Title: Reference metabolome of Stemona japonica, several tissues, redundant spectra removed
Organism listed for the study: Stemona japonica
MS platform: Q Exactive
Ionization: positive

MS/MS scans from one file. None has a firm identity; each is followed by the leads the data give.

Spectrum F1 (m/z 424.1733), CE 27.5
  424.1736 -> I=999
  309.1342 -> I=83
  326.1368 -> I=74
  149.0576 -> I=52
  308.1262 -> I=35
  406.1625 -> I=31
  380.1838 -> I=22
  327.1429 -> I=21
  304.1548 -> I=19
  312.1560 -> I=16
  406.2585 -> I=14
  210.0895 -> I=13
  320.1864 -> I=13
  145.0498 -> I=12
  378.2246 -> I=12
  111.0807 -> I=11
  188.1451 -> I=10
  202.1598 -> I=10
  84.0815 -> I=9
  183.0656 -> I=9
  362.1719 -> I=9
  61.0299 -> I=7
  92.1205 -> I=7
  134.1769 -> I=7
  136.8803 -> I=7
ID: Best ion formula, uncertain: C22H27NNaO6+. (p = 0.64).
Fragment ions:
m/z 84.0815 C5H10N+
m/z 111.0807 C7H11O+
m/z 145.0498 C6H9O4+
m/z 149.0576 C7H10NaO2+
m/z 183.0656 C9H11O4+
m/z 202.1598 C14H20N+
m/z 210.0895 C12H13NNaO+
m/z 304.1548 C17H22NO4+ (C5H5NaO2 lost)
m/z 308.1262 C17H19NNaO3+ (C5H8O3 lost)
m/z 309.1342 C16H21O6+ (C6H6NNa lost)
m/z 312.1560 C16H24O6+•
m/z 320.1864 C18H26NO4+ (C4HNaO2 lost)
m/z 326.1368 C17H21NNaO4+ (C5H6O2 lost)
m/z 362.1719 C21H25NNaO3+ (CH2O3 lost)
m/z 380.1838 C21H27NNaO4+ (CO2 lost)
m/z 406.1625 C22H25NNaO5+ (H2O lost)
m/z 424.1736 C22H27NNaO6+ (precursor)

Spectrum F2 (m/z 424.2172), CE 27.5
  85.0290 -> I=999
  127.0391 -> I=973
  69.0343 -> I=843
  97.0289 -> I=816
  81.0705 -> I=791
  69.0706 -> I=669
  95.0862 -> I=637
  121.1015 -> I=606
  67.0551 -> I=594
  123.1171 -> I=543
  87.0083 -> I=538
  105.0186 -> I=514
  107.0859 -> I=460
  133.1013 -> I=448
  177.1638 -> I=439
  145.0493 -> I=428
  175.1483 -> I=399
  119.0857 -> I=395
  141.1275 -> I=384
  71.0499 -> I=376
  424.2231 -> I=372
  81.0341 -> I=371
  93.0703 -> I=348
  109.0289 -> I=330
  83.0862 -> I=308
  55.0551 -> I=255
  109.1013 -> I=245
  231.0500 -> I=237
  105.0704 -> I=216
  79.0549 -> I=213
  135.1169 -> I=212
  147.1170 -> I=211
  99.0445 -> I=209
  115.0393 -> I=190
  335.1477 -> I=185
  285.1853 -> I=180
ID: Best ion formula, uncertain: C18H34NO10+. (p = 0.70).
Fragment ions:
m/z 55.0551 C4H7+
m/z 67.0551 C5H7+
m/z 69.0343 C4H5O+
m/z 69.0706 C5H9+
m/z 71.0499 C4H7O+
m/z 79.0549 C6H7+
m/z 81.0341 C5H5O+
m/z 81.0705 C6H9+
m/z 83.0862 C6H11+
m/z 85.0290 C4H5O2+
m/z 87.0083 C3H3O3+
m/z 93.0703 C7H9+
m/z 95.0862 C7H11+
m/z 97.0289 C5H5O2+
m/z 99.0445 C5H7O2+
m/z 105.0186 C3H5O4+
m/z 105.0704 C8H9+
m/z 107.0859 C8H11+
m/z 109.0289 C6H5O2+
m/z 109.1013 C8H13+
m/z 115.0393 C5H7O3+
m/z 119.0857 C9H11+
m/z 121.1015 C9H13+
m/z 123.1171 C9H15+
m/z 127.0391 C6H7O3+
m/z 133.1013 C10H13+
m/z 135.1169 C10H15+
m/z 141.1275 C9H17O+
m/z 145.0493 C6H9O4+
m/z 147.1170 C11H15+
m/z 175.1483 C13H19+
m/z 177.1638 C13H21+
m/z 231.0500 C9H11O7+ (C9H23NO3 lost)

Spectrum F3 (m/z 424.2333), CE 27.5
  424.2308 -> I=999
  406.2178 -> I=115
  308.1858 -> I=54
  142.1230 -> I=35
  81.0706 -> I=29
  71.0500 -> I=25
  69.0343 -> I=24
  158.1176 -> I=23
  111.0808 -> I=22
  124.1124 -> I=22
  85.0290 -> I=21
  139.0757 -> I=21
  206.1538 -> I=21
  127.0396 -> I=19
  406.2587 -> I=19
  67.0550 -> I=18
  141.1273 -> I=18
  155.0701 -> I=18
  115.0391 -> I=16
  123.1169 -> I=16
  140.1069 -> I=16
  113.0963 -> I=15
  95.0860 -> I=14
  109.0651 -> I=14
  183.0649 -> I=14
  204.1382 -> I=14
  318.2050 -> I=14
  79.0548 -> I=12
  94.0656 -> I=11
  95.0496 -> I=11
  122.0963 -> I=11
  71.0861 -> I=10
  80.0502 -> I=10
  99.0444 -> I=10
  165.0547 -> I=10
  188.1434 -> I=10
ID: Best ion formula, uncertain: C22H34NO7+. (p = 0.82).
Fragment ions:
m/z 67.0550 C5H7+
m/z 69.0343 C4H5O+
m/z 71.0500 C4H7O+
m/z 71.0861 C5H11+
m/z 79.0548 C6H7+
m/z 80.0502 C5H6N+
m/z 81.0706 C6H9+
m/z 85.0290 C4H5O2+
m/z 94.0656 C6H8N+
m/z 95.0496 C6H7O+
m/z 95.0860 C7H11+
m/z 99.0444 C5H7O2+
m/z 109.0651 C7H9O+
m/z 111.0808 C7H11O+
m/z 113.0963 C7H13O+
m/z 115.0391 C5H7O3+
m/z 122.0963 C8H12N+
m/z 123.1169 C9H15+
m/z 124.1124 C8H14N+
m/z 127.0396 C6H7O3+
m/z 139.0757 C8H11O2+
m/z 140.1069 C8H14NO+
m/z 141.1273 C9H17O+
m/z 142.1230 C8H16NO+
m/z 155.0701 C8H11O3+
m/z 158.1176 C8H16NO2+
m/z 165.0547 C9H9O3+
m/z 183.0649 C9H11O4+
m/z 188.1434 C13H18N+
m/z 204.1382 C13H18NO+
m/z 206.1538 C13H20NO+
m/z 308.1858 C17H26NO4+ (C5H8O3 lost)
m/z 424.2308 C22H34NO7+ (precursor)

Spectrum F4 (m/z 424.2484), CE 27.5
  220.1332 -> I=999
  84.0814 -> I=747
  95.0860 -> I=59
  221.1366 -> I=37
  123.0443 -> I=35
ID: Best ion formula, uncertain: C26H34NO4+. (p = 0.51).
Fragment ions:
m/z 84.0814 C5H10N+
m/z 95.0860 C7H11+
m/z 220.1332 C13H18NO2+

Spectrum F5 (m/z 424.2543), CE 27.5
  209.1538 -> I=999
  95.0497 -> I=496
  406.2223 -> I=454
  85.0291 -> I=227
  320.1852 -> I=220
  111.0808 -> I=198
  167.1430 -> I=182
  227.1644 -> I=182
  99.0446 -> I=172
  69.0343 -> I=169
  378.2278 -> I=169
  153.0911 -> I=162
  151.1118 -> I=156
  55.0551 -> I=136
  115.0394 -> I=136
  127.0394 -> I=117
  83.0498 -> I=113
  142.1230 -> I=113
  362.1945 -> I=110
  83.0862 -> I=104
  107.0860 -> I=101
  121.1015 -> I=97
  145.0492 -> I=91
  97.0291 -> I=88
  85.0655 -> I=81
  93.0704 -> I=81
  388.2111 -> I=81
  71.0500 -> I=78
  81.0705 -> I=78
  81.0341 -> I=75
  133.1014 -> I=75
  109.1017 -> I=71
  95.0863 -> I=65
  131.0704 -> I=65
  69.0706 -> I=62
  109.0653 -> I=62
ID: Fragments with one fitting formula: 167.1430 C11H19O+, 151.1118 C10H15O+, 142.1230 C8H16NO+, 133.1014 C10H13+, 131.0704 C6H11O3+, 127.0394 C6H7O3+, 121.1015 C9H13+, 115.0394 C5H7O3+, 111.0808 C7H11O+, 109.1017 C8H13+, 109.0653 C7H9O+, 107.0860 C8H11+, 99.0446 C5H7O2+, 95.0497 C6H7O+, 93.0704 C7H9+, 83.0498 C5H7O+, 81.0705 C6H9+. No confident formula. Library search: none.

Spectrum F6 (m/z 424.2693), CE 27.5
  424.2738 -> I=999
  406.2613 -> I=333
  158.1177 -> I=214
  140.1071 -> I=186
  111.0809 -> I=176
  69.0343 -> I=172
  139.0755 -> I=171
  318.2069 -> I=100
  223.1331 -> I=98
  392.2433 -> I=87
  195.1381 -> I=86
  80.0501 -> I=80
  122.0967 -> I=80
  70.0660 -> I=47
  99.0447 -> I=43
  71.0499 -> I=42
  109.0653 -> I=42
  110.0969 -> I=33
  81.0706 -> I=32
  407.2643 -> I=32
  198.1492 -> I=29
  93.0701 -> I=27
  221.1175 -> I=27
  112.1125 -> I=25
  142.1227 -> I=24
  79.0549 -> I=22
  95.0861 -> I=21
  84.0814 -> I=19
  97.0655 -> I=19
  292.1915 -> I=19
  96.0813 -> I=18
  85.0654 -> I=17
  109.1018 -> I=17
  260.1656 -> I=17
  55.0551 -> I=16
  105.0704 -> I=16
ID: Neutral losses: CH4O to 392.2433. Fragments with one fitting formula: 158.1177 C8H16NO2+, 142.1227 C8H16NO+, 140.1071 C8H14NO+, 122.0967 C8H12N+, 112.1125 C7H14N+, 111.0809 C7H11O+, 110.0969 C7H12N+, 109.1018 C8H13+, 109.0653 C7H9O+, 99.0447 C5H7O2+, 96.0813 C6H10N+, 95.0861 C7H11+, 93.0701 C7H9+, 85.0654 C5H9O+. No confident formula. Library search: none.

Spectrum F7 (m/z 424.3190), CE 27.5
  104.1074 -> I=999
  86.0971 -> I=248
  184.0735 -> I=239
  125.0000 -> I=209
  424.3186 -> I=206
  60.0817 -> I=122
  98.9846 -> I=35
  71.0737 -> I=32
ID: Likely formula C21H46NO5P ([M+H]+, ion C21H47NO5P+). Likely class: Organonitrogen compounds. (p = 0.89).
Fragment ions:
m/z 60.0817 C3H10N+
m/z 86.0971 C5H12N+
m/z 104.1074 C5H14NO+
m/z 125.0000 C2H6O4P+
m/z 184.0735 C5H15NO4P+
m/z 424.3186 C21H47NO5P+ (precursor)

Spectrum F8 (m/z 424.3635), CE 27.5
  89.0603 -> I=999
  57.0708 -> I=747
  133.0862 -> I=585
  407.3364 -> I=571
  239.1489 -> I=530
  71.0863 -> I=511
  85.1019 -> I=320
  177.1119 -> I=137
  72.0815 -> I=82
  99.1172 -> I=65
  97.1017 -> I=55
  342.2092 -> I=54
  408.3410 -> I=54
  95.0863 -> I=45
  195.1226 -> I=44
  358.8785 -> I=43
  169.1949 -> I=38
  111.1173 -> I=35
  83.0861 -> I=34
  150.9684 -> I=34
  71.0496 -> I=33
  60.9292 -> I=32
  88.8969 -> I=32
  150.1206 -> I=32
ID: Likely Laureth-5, CCCCCCCCCCCCOCCOCCOCCOCCOCCO or a close isomer (C22H46O6, [M+NH4]+). Likely class: Organooxygen compounds. (p = 0.74).
Ranked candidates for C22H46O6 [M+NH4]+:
0.74 Laureth-5, CCCCCCCCCCCCOCCOCCOCCOCCOCCO
0.26 something else
Fragment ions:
m/z 57.0708 C4H9+
m/z 71.0863 C5H11+
m/z 85.1019 C6H13+
m/z 95.0863 C7H11+
m/z 97.1017 C7H13+
m/z 99.1172 C7H15+
m/z 195.1226 C8H19O5+
m/z 239.1489 C10H23O6+ (C12H27N lost)
m/z 407.3364 C22H47O6+ (NH3 lost)

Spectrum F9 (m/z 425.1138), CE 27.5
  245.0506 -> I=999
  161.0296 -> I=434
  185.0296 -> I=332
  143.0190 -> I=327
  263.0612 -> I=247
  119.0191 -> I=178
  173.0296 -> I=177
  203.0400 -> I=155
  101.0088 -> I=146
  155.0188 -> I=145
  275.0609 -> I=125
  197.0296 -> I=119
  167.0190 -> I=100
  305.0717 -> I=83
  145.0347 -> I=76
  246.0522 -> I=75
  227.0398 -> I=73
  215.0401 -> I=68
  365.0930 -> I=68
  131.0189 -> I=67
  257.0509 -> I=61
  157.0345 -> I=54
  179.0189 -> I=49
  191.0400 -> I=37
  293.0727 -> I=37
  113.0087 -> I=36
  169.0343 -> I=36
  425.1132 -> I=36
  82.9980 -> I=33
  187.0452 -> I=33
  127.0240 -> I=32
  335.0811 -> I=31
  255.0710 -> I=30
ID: Neutral losses: C6H10O5 to 263.0612, C6H12O6 to 245.0506, C12H20O10 to 101.0088. Ranked ion formulas (unconfirmed): C20H22N2NaO5S+ (95% of fragment height). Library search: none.

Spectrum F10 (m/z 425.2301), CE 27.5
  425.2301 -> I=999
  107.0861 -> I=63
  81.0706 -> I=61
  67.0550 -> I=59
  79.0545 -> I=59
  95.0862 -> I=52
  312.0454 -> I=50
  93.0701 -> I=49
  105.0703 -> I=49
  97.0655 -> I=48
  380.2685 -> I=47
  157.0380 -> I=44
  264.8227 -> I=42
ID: Likely formula C24H34O5 ([M+Na]+, ion C24H34NaO5+). (p = 0.78).
Fragment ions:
m/z 67.0550 C5H7+
m/z 79.0545 C6H7+
m/z 81.0706 C6H9+
m/z 93.0701 C7H9+
m/z 95.0862 C7H11+
m/z 97.0655 C6H9O+
m/z 105.0703 C8H9+
m/z 107.0861 C8H11+
m/z 425.2301 C24H34NaO5+ (precursor)

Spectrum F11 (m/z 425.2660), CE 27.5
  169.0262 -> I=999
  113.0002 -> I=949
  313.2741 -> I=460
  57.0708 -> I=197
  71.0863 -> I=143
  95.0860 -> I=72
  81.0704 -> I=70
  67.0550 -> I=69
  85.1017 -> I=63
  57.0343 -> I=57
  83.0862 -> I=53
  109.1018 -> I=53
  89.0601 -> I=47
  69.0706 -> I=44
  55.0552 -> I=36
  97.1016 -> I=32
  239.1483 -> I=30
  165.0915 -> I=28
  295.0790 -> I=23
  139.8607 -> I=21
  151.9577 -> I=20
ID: Tentatively CCCCCCCCCCCCCCCC(=O)OCC(O)COP(=O)(O)OC or a related isomer (C20H41O7P, [M+H]+). Likely class: Glycerophospholipids. (p = 0.68).
Ranked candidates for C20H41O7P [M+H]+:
0.68 CCCCCCCCCCCCCCCC(=O)OCC(O)COP(=O)(O)OC
0.03 CCCCCCCCCCCCCCCC(=O)OC(CO)COP(=O)(O)OC (in silico)
0.29 something else
Fragment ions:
m/z 57.0343 C3H5O+
m/z 57.0708 C4H9+
m/z 67.0550 C5H7+
m/z 69.0706 C5H9+
m/z 71.0863 C5H11+
m/z 81.0704 C6H9+
m/z 83.0862 C6H11+
m/z 85.1017 C6H13+
m/z 89.0601 C4H9O2+
m/z 95.0860 C7H11+
m/z 109.1018 C8H13+
m/z 113.0002 CH6O4P+
m/z 169.0262 C4H10O5P+
m/z 313.2741 C19H37O3+ (CH5O4P lost)

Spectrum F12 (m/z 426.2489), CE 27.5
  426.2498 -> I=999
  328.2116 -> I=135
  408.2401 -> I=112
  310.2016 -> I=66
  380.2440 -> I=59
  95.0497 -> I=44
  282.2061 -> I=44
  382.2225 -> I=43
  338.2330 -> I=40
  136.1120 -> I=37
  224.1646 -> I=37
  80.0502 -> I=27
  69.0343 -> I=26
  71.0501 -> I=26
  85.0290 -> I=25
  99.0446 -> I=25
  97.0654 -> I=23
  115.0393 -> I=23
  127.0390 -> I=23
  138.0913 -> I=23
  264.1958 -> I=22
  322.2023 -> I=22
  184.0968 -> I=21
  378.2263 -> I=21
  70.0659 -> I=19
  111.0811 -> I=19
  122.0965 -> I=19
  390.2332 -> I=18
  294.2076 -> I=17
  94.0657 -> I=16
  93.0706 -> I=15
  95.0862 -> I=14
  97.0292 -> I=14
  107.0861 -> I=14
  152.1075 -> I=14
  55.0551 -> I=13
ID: Likely formula C22H35NO7 ([M+H]+, ion C22H36NO7+). (p = 0.84).
Fragment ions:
m/z 55.0551 C4H7+
m/z 69.0343 C4H5O+
m/z 70.0659 C4H8N+
m/z 71.0501 C4H7O+
m/z 80.0502 C5H6N+
m/z 85.0290 C4H5O2+
m/z 93.0706 C7H9+
m/z 94.0657 C6H8N+
m/z 95.0497 C6H7O+
m/z 95.0862 C7H11+
m/z 97.0292 C5H5O2+
m/z 97.0654 C6H9O+
m/z 99.0446 C5H7O2+
m/z 107.0861 C8H11+
m/z 111.0811 C7H11O+
m/z 115.0393 C5H7O3+
m/z 122.0965 C8H12N+
m/z 127.0390 C6H7O3+
m/z 136.1120 C9H14N+
m/z 138.0913 C8H12NO+
m/z 152.1075 C9H14NO+
m/z 184.0968 C9H14NO3+
m/z 224.1646 C13H22NO2+
m/z 264.1958 C16H26NO2+ (C6H10O5 lost)
m/z 282.2061 C16H28NO3+ (C6H8O4 lost)
m/z 294.2076 C17H28NO3+ (C5H8O4 lost)
m/z 310.2016 C17H28NO4+ (C5H8O3 lost)
m/z 322.2023 C18H28NO4+ (C4H8O3 lost)
m/z 328.2116 C17H30NO5+ (C5H6O2 lost)
m/z 338.2330 C19H32NO4+ (C3H4O3 lost)
m/z 378.2263 C21H32NO5+ (CH4O2 lost)
m/z 380.2440 C21H34NO5+ (CH2O2 lost)
m/z 382.2225 C20H32NO6+ (C2H4O lost)
m/z 426.2498 C22H36NO7+ (precursor)

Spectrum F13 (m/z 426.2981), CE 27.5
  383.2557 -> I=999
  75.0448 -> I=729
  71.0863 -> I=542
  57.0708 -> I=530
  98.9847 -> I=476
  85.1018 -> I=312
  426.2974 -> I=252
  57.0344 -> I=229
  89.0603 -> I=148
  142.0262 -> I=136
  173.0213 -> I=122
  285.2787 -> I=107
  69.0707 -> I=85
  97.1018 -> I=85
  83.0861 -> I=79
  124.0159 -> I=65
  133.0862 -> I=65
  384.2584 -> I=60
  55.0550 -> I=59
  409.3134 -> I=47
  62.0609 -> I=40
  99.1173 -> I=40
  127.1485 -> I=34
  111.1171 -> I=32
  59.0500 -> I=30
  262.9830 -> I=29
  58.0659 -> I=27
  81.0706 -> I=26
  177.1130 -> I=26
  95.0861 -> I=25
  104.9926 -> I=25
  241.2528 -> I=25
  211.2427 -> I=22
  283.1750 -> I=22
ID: A weak lead: LPE O-15:0, C20H44NO6P, [M+H]+. (p = 0.60).
Fragment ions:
m/z 55.0550 C4H7+
m/z 57.0344 C3H5O+
m/z 57.0708 C4H9+
m/z 62.0609 C2H8NO+
m/z 69.0707 C5H9+
m/z 71.0863 C5H11+
m/z 75.0448 C3H7O2+
m/z 83.0861 C6H11+
m/z 85.1018 C6H13+
m/z 89.0603 C4H9O2+
m/z 97.1018 C7H13+
m/z 98.9847 H4O4P+
m/z 99.1173 C7H15+
m/z 124.0159 C2H7NO3P+
m/z 133.0862 C6H13O3+
m/z 142.0262 C2H9NO4P+
m/z 173.0213 C3H10O6P+
m/z 285.2787 C18H37O2+ (C2H8NO4P lost)
m/z 383.2557 C18H40O6P+ (C2H5N lost)
m/z 426.2974 C20H45NO6P+ (precursor)

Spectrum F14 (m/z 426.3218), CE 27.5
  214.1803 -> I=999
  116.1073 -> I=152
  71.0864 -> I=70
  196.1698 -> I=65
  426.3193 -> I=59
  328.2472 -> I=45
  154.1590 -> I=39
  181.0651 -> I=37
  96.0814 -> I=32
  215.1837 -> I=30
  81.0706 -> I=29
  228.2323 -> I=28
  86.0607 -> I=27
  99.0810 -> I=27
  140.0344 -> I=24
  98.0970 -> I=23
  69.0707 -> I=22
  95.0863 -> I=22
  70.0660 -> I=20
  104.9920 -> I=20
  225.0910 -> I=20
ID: Best ion formula, uncertain: C24H44NO5+. (p = 0.78).
Fragment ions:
m/z 71.0864 C5H11+
m/z 116.1073 C6H14NO+
m/z 196.1698 C12H22NO+
m/z 214.1803 C12H24NO2+
m/z 328.2472 C18H34NO4+ (C6H10O lost)
m/z 426.3193 C24H44NO5+ (precursor)

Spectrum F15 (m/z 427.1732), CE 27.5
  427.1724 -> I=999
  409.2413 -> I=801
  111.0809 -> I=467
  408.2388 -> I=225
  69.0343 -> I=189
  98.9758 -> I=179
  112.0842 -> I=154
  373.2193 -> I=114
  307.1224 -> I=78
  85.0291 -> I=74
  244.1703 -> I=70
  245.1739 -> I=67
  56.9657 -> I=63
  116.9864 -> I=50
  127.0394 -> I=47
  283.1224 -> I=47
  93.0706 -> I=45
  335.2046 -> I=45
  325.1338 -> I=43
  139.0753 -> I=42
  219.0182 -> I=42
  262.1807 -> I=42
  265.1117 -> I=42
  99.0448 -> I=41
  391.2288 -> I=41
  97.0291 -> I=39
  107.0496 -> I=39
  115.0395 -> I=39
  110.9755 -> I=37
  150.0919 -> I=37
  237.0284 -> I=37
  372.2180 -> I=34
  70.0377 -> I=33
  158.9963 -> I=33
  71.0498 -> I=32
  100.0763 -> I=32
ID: Fragments with one fitting formula: 127.0394 C6H7O3+, 111.0809 C7H11O+. No confident formula. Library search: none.
